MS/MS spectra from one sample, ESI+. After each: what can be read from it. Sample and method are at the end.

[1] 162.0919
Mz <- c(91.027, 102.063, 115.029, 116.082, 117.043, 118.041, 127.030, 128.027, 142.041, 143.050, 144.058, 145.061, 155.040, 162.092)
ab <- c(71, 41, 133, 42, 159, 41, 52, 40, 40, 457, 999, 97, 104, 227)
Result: Ion formula probably C10H12NO+. This scan alone may not settle the call. tR 20 s.

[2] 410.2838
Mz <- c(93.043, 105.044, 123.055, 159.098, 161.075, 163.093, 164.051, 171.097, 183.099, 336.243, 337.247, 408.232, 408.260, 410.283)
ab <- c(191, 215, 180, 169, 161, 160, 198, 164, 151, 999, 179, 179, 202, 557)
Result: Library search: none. Formula: undetermined. tR 23 s.

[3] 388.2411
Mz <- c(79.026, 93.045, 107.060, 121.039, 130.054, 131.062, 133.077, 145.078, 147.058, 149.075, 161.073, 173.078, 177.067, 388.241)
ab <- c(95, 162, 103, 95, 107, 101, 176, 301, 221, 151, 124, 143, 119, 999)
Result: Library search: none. Formula: undetermined. Small ions: 93.045 C5H5N2+. tR 25 s.

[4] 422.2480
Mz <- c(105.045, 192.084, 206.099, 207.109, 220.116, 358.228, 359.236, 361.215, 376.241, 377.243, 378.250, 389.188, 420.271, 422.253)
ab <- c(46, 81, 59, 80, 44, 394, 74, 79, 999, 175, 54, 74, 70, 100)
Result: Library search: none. Candidate ion formulas, none certain: C22H36N3O3S+ (44% of fragment height). Precursor loses CH2O2 to 376.241. tR 39 s.

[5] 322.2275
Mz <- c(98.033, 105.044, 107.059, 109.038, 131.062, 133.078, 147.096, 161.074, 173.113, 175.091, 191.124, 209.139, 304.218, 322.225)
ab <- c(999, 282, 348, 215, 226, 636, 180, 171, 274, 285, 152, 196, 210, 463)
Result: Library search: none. Formula: undetermined. tR 39 s.

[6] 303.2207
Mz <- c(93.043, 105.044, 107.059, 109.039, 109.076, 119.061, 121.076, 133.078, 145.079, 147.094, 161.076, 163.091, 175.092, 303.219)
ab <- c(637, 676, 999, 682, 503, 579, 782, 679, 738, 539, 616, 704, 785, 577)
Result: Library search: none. Formula: undetermined. tR 40 s.

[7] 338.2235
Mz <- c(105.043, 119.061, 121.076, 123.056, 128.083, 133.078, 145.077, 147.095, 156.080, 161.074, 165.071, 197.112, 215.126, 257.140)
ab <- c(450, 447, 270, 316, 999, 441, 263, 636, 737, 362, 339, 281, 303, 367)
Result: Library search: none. Formula: undetermined. Small ions: 119.061 C7H7N2+. tR 48 s.

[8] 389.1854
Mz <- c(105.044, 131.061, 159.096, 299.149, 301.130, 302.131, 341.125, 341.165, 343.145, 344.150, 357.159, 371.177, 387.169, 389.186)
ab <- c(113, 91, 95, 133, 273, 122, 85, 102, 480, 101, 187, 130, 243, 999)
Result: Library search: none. Formula: undetermined. Precursor loses CH4O to 357.159. tR 49 s.

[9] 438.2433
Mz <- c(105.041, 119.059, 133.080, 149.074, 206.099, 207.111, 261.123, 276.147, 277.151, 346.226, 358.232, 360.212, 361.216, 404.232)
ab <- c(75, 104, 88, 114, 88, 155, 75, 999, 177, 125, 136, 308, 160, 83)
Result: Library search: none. Candidate ion formulas, none certain: C22H36N3O4S+ (65% of fragment height). tR 54 s.

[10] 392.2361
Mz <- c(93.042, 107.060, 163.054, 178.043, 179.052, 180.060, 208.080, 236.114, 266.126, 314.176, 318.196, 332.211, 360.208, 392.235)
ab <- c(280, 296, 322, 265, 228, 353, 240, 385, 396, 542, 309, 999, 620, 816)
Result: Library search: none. Formula: undetermined. Precursor loses CH4O to 360.208. Small ions: 107.060 C6H7N2+. tR 59 s.

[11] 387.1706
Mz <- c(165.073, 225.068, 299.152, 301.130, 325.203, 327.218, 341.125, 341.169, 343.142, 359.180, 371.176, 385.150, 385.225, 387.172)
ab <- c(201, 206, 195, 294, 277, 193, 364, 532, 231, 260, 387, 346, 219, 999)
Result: Ion formula probably C24H23N2O3+. This scan alone may not settle the call. tR 60 s.

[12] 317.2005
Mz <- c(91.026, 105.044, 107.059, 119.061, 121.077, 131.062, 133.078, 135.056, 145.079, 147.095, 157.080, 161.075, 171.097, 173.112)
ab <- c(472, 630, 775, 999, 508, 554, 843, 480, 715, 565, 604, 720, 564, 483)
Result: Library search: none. Formula: undetermined. Small ions: 119.061 C7H7N2+. tR 63 s.

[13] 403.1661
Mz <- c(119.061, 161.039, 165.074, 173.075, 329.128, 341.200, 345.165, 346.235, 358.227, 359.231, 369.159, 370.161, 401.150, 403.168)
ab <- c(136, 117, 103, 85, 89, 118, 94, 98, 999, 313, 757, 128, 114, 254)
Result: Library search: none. Formula: undetermined. Small ions: 119.061 C7H7N2+. tR 73 s.

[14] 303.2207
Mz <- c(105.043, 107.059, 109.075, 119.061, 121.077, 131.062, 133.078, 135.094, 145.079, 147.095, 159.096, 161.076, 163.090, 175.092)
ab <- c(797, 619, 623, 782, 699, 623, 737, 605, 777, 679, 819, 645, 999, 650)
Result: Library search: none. Formula: undetermined. tR 76 s.

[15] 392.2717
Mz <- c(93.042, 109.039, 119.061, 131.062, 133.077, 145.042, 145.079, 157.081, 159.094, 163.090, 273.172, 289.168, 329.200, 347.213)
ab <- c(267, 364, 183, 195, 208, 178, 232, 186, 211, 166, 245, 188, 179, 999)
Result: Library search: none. Formula: undetermined. Precursor loses C2H7N to 347.213. Small ions: 119.061 C7H7N2+. tR 78 s.

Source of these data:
Sample origin: Sarcophyton glaucum
MS platform: maXis
Material: soft coral tissue, dried
Method: C18 reverse phase, ESI positive, maXis
Latitude and longitude as deposited: 7.21 N, 134.38 E
Genotype: clade D
Extract: dichloromethane-methanol (1:1)
Study: Sarcophyton coral samples from Palau
